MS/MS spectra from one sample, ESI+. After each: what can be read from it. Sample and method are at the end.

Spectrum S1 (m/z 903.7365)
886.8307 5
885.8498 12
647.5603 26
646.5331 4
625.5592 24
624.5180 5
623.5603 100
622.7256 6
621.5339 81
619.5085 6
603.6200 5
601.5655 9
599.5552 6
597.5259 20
Composition C57H100NaO6+; not identified further. This scan alone may not settle the call. Eluted at 1639 s.

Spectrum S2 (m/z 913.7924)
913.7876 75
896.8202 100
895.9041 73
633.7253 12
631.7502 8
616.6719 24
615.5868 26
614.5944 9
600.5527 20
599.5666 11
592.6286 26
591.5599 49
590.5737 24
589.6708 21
Ion formula probably C57H105N2O6+. This ion alone may not settle the call. Eluted at 1641 s.

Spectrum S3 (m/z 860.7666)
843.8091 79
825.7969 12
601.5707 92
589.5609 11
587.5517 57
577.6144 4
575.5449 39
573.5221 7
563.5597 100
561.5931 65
Composition C54H102NO6+; not identified further. This scan alone may not settle the call. Eluted at 1643 s.

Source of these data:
Organism: Homo sapiens
Instrument: LTQ Velos ETD
Study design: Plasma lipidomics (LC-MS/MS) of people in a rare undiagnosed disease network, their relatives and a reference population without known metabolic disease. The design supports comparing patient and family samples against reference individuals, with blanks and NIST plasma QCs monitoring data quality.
Material: blood plasma
Method: LC-MS/MS lipidomics positive mode
Clinical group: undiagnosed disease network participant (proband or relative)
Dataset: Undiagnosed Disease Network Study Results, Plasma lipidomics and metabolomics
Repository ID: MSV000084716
